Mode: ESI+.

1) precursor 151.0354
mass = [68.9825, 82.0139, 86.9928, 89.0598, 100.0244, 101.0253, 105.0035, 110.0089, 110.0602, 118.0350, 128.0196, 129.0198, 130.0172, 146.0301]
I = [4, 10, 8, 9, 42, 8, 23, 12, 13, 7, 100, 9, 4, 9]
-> Likely magnesium adduct ion: MgC5H7N2O2+. Retention time: 5 s.

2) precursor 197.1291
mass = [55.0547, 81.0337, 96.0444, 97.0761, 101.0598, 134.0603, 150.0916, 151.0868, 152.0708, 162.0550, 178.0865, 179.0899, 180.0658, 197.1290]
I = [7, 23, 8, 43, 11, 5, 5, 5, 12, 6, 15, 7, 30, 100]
label = ["C4H7+", "C5H5O+", "C5H6NO+", "C5H9N2+", "C5H9O2+ loss of C5H8N2", "C8H8NO+ loss of C2H9NO", "C9H12NO+ loss of CH5NO", "C8H11N2O+ loss of C2H6O", "C8H10NO2+ loss of C2H7N", "", "", "", "", "precursor"]
-> Best ion formula, uncertain: C10H17N2O2+. Retention time: 32 s.

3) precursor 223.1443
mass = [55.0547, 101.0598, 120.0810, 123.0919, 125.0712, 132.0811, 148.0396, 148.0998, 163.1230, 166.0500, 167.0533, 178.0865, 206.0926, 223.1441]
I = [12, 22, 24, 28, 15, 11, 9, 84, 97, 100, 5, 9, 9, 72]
label = ["C4H7+", "C5H9O2+", "C8H10N+", "C7H11N2+", "C6H9N2O+ loss of C6H10O", "C9H10N+ loss of C3H9NO2", "", "C9H12N2+•", "C10H15N2+ loss of C2H4O2", "", "", "C10H12NO2+ loss of C2H7N", "", "precursor"]
-> The ion is C12H19N2O2+. Retention time: 36 s.

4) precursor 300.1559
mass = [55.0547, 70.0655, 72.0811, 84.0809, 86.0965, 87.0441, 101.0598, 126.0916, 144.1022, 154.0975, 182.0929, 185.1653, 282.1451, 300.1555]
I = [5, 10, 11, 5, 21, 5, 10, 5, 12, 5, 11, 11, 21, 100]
label = ["C4H7+", "C4H8N+", "C4H10N+", "C5H10N+", "C5H12N+", "C4H7O2+", "C5H9O2+", "C7H12NO+", "C7H14NO2+", "C7H12N3O+", "C8H12N3O2+", "C10H21N2O+", "C13H20N3O4+ loss of H2O", "precursor"]
-> Best ion formula, uncertain: C13H22N3O5+. This scan alone may not settle the call. Retention time: 40 s.

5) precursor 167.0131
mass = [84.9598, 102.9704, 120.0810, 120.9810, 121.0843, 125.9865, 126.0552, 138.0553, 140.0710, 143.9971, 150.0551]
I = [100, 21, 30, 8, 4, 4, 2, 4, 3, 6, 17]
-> Likely calcium adduct ion: CaC5H7N2O2+. Retention time: 43 s.

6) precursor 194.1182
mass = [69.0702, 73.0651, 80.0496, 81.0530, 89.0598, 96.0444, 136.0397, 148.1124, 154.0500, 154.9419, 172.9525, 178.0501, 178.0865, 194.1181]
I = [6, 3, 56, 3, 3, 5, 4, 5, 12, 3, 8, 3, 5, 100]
label = ["C5H9+", "C4H9O+", "C5H6N+", "", "", "C5H6NO+ loss of C6H10O", "C7H6NO2+ loss of C4H10", "C10H14N+ loss of CH2O2", "", "", "", "", "C10H12NO2+ loss of CH4", "precursor"]
-> Tentatively 6-pyridin-1-ium-1-ylhexanoic acid, O=C(O)CCCCC[n+]1ccccc1 (C11H16NO2, [M]+). Retention time: 43 s.
Structure candidates for C11H16NO2 [M]+, most likely first: 6-pyridin-1-ium-1-ylhexanoic acid, O=C(O)CCCCC[n+]1ccccc1 59% | none of these 41%

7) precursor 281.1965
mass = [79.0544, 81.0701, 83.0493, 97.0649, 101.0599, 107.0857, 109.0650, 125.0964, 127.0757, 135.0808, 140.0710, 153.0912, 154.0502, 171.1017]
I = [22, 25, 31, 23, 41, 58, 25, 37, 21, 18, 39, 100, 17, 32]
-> Low-mass fragments fit 140.0710 C7H10NO2+, 81.0701 C6H9+, 79.0544 C6H7+. Retention time: 47 s.

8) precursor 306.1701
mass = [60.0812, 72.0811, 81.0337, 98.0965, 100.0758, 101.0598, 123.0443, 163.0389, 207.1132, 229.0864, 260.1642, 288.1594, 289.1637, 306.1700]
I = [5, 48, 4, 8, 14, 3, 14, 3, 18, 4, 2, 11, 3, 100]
label = ["C3H10N+", "C4H10N+", "C5H5O+", "C6H12N+", "C5H10NO+", "C5H9O2+", "C7H7O2+", "C9H7O3+", "", "C14H13O3+ loss of C3H11NO", "C16H22NO2+ loss of CH2O2", "C17H22NO3+ loss of H2O", "", "precursor"]
-> Best ion formula, uncertain: C17H24NO4+. Retention time: 50 s.

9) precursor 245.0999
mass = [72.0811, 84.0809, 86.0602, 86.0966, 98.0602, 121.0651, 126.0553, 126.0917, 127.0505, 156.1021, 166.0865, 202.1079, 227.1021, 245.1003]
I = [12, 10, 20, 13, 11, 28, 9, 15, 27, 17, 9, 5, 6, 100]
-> Low-mass fragments fit 127.0505 C5H7N2O2+, 126.0917 C7H12NO+, 126.0553 C6H8NO2+, 121.0651 C8H9O+, 98.0602 C5H8NO+, 86.0966 C5H12N+, 86.0602 C4H8NO+, 84.0809 C5H10N+, 72.0811 C4H10N+. Often a marker: 86.0966 (leucine or isoleucine immonium), 84.0809 (lysine or pipecolate immonium); isomers are possible. Retention time: 52 s.

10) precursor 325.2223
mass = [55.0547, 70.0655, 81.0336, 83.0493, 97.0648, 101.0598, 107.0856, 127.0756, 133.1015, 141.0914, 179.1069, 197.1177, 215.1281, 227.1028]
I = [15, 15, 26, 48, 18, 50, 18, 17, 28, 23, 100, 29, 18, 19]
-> Low-mass fragments fit 107.0856 C8H11+, 101.0598 C5H9O2+, 97.0648 C6H9O+, 83.0493 C5H7O+, 81.0336 C5H5O+, 70.0655 C4H8N+, 55.0547 C4H7+. Often a marker: 70.0655 (proline immonium); isomers are possible. Retention time: 54 s.

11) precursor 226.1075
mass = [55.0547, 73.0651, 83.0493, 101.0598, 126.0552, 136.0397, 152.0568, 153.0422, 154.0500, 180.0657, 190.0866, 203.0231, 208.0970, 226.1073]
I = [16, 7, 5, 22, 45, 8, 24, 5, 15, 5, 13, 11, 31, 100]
label = ["C4H7+", "C4H9O+", "C5H7O+", "C5H9O2+", "C6H8NO2+", "C7H6NO2+ loss of C4H10O2", "", "C7H7NO3+•", "C7H8NO3+ loss of C4H8O", "C9H10NO3+ loss of C2H6O", "C11H12NO2+ loss of 2 H2O", "", "C11H14NO3+ loss of H2O", "precursor"]
-> C11H16NO4+; most likely C11H15NO4 as [M+H]+. No structure assigned. Retention time: 56 s.

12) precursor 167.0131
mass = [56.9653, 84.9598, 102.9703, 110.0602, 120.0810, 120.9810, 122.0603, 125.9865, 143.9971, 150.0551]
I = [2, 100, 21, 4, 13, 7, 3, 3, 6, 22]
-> Likely calcium adduct ion: CaC5H7N2O2+. Retention time: 58 s.

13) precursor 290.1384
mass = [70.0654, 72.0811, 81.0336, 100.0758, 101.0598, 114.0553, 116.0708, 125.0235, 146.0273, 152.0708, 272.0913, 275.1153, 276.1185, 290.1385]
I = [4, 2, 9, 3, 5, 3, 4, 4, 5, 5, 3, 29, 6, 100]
label = ["C4H8N+", "C4H10N+", "C5H5O+", "C5H10NO+", "C5H9O2+", "C5H8NO2+", "C5H10NO2+", "C6H5O3+", "", "C8H10NO2+", "", "C15H17NO4+•", "", "precursor"]
-> Best ion formula, uncertain: C16H20NO4+. This scan alone may not settle the call. Retention time: 58 s.

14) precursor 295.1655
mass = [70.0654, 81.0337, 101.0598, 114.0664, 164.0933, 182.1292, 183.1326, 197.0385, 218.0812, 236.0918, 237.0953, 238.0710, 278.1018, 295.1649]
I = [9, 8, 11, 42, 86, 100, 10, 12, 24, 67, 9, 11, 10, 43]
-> The ion is C15H23N2O4+. This scan alone may not settle the call. Retention time: 60 s.

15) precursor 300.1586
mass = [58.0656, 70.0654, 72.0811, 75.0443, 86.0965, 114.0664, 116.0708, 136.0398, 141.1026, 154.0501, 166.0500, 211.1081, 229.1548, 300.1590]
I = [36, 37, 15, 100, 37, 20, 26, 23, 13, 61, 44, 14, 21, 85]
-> Candidate ion formulas, none certain: C18H22NO3+ (76% of fragment height). Top candidate: [M+H]+ of C18H21NO3. Assuming C18H22NO3+: fragments: 166.0500 C8H8NO3+, 154.0501 C7H8NO3+, 136.0398 C7H6NO2+, 116.0708 C5H10NO2+, 86.0965 C5H12N+, 75.0443 C3H7O2+, 72.0811 C4H10N+, 70.0654 C4H8N+, 58.0656 C3H8N+. Retention time: 65 s.

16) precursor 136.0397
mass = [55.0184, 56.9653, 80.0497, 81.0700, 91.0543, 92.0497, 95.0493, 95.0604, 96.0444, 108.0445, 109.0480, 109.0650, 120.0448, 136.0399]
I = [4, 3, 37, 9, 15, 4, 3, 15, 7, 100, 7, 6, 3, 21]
label = ["C3H3O+ loss of C4H3NO", "", "C5H6N+ loss of C2O2", "", "", "C6H6N+ loss of CO2", "", "", "", "C6H6NO+ loss of CO", "", "", "", "precursor"]
-> Likely 5-Aminosalicylic acid, Nc1ccc(O)c(C(=O)O)c1 or a close isomer (C7H7NO3, [M+H-H2O]+). Class: Benzene and substituted derivatives. Retention time: 66 s.
Structure candidates for C7H7NO3 [M+H-H2O]+, most likely first: 5-Aminosalicylic acid, Nc1ccc(O)c(C(=O)O)c1 31% | 3-Hydroxyanthranilic acid, Nc1c(O)cccc1C(=O)O 6% | 3-aminosalicylic acid, Nc1cccc(C(=O)O)c1O 4% | none of these 59%

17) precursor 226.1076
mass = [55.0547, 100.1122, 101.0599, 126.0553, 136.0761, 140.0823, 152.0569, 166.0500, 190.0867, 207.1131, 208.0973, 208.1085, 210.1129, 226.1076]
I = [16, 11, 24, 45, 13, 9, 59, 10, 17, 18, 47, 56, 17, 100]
label = ["C4H7+", "", "C5H9O2+", "C6H8NO2+", "C8H10NO+ loss of C3H6O3", "", "", "C8H8NO3+ loss of C3H8O", "C11H12NO2+ loss of 2 H2O", "", "C11H14NO3+ loss of H2O", "", "", "precursor"]
-> The ion is C11H16NO4+. Retention time: 67 s.

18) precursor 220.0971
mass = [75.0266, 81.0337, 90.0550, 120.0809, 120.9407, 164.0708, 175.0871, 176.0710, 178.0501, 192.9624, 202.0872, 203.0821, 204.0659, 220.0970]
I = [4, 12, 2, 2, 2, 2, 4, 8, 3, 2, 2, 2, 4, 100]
label = ["", "C5H5O+", "C3H8NO2+", "C8H10N+", "", "C9H10NO2+ loss of C3H4O", "", "C10H10NO2+ loss of C2H4O", "C9H8NO3+ loss of C3H6", "", "C12H12NO2+ loss of H2O", "", "C11H10NO3+ loss of CH4", "precursor"]
-> Best ion formula, uncertain: C12H14NO3+. Retention time: 68 s.

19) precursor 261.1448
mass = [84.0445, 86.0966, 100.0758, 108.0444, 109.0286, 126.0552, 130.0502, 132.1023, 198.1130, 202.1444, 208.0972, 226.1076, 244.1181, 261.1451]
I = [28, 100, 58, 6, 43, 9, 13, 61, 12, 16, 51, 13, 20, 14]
label = ["C4H6NO+", "C5H12N+", "C5H10NO+", "C6H6NO+", "C6H5O2+", "C6H8NO2+", "C5H8NO3+", "C6H14NO2+", "C10H16NO3+ loss of CH5NO2", "C10H20NO3+ loss of CHNO2", "C11H14NO3+ loss of 2 H2O + NH3", "C11H16NO4+ loss of H2O + NH3", "C11H18NO5+ loss of NH3", "precursor"]
-> Tentatively gamma-Glutamylleucine, CC(C)CC(NC(=O)CCC(N)C(=O)O)C(=O)O or a related isomer (C11H20N2O5, [M+H]+). Class: Carboxylic acids and derivatives. Retention time: 69 s.
Structure candidates for C11H20N2O5 [M+H]+, most likely first: gamma-Glutamylleucine, CC(C)CC(NC(=O)CCC(N)C(=O)O)C(=O)O 26% | gamma-Glu-Ile, CCC(C)C(NC(=O)CCC(N)C(=O)O)C(=O)O 7% | none of these 67%

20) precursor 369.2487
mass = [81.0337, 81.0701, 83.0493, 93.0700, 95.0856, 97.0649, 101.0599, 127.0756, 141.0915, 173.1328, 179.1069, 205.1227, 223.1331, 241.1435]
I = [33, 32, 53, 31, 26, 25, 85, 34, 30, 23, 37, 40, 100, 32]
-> Low-mass fragments fit 141.0915 C8H13O2+, 127.0756 C7H11O2+, 101.0599 C5H9O2+, 97.0649 C6H9O+, 95.0856 C7H11+, 93.0700 C7H9+, 83.0493 C5H7O+, 81.0701 C6H9+, 81.0337 C5H5O+. Retention time: 70 s.

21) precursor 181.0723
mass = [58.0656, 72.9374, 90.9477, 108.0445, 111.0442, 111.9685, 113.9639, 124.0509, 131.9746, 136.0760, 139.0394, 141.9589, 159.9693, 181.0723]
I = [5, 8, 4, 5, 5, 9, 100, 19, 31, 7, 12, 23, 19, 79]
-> The ion is C7H9N4O2+. Much of the strong signal is not assigned to this ion. Retention time: 73 s.

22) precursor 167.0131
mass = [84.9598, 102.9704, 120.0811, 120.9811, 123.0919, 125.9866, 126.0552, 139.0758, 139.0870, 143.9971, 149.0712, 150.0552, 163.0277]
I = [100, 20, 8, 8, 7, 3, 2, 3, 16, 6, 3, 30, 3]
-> Likely calcium adduct ion: CaC5H7N2O2+. This scan alone may not settle the call. Retention time: 74 s.

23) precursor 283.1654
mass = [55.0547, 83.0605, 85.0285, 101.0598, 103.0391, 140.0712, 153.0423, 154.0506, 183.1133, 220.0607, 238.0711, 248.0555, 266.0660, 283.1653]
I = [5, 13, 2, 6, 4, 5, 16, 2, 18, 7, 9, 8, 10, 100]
label = ["C4H7+", "C4H7N2+", "C4H5O2+", "C5H9O2+", "C4H7O3+", "C7H10NO2+", "C7H7NO3+•", "C7H8NO3+", "C9H15N2O2+", "", "", "", "", "precursor"]
-> Best ion formula, uncertain: C14H23N2O4+. Retention time: 74 s.

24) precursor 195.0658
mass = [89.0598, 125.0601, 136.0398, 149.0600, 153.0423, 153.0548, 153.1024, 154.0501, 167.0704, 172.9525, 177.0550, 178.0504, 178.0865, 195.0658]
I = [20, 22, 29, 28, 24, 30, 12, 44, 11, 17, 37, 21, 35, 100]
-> Best ion formula, uncertain: C10H11O4+. Retention time: 74 s.

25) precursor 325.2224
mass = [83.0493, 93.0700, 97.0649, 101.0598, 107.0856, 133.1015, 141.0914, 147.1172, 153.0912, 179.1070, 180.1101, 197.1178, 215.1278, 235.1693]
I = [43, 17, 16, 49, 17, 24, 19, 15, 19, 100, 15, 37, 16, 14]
label = ["C5H7O+", "C7H9+", "C6H9O+", "C5H9O2+", "C8H11+", "C10H13+", "C8H13O2+", "C11H15+", "C9H13O2+", "", "", "", "", "C15H23O2+ loss of H10O5"]
-> Best ion formula, uncertain: C15H33O7+. The call may need more than this one scan. Retention time: 75 s.
Structure candidates for C15H32O7 [M+H]+, most likely first: CC(O)COCC(COCC(C)OCC(C)O)OCC(C)O 13% | none of these 87%

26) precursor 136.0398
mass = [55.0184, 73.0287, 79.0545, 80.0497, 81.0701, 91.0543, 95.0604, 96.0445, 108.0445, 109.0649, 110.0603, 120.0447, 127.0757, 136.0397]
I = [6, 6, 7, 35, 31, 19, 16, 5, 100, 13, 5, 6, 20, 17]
label = ["C3H3O+ loss of C4H3NO", "", "", "C5H6N+ loss of C2O2", "", "", "", "", "C6H6NO+ loss of CO", "", "", "", "", "precursor"]
-> Tentatively 5-Aminosalicylic acid, Nc1ccc(O)c(C(=O)O)c1 (C7H7NO3, [M+H-H2O]+). Class: Benzene and substituted derivatives. Retention time: 77 s.
Structure candidates for C7H7NO3 [M+H-H2O]+, most likely first: 5-Aminosalicylic acid, Nc1ccc(O)c(C(=O)O)c1 61% | 3-Hydroxyanthranilic acid, Nc1c(O)cccc1C(=O)O 6% | 3-aminosalicylic acid, Nc1cccc(C(=O)O)c1O 4% | none of these 29%

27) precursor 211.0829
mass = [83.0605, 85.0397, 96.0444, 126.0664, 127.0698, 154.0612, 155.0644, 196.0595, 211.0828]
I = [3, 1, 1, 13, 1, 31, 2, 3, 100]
label = ["C4H7N2+", "", "", "C5H8N3O+ loss of C3H3NO2", "", "C6H8N3O2+ loss of C2H3NO", "", "C7H8N4O3+•", "precursor"]
-> [M+H]+ of C8H10N4O3, probably 1,3,7-trimethyluric acid, Cn1c(=O)c2c(nc(O)n2C)n(C)c1=O. Class: Imidazopyrimidines. Retention time: 84 s.
Structure candidates for C8H10N4O3 [M+H]+, most likely first: 1,3,7-trimethyluric acid, Cn1c(=O)c2c(nc(O)n2C)n(C)c1=O 84% | 1,7,9-trimethyl-3H-purine-2,6,8-trione, Cn1c(=O)[nH]c2c(c1=O)n(C)c(=O)n2C 4% | none of these 12%

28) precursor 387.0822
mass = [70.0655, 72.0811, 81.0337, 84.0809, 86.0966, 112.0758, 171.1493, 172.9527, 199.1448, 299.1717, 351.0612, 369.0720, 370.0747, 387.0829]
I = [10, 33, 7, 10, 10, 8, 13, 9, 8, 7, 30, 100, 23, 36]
label = ["C4H8N+", "", "C5H5O+", "", "", "", "", "", "", "", "C18H11N2O6+ loss of 2 H2O", "C18H13N2O7+ loss of H2O", "", "precursor"]
-> C18H15N2O8+; most likely C18H14N2O8 as [M+H]+. No structure assigned. Retention time: 85 s.

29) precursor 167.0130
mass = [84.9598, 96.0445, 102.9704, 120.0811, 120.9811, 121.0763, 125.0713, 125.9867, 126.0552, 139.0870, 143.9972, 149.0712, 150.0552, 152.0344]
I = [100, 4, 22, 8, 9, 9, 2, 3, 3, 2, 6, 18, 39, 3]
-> Likely calcium adduct ion: CaC5H7N2O2+. Retention time: 88 s.

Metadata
Species: Homo sapiens
Mass spectrometer: Q Exactive
Study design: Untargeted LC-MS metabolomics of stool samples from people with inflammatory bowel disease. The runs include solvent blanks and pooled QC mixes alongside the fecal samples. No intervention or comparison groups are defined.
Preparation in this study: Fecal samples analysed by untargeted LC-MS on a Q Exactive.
Clinical group: inflammatory bowel disease
Material: feces
Data set: IBD Stool Samples Metabolomics
Tags: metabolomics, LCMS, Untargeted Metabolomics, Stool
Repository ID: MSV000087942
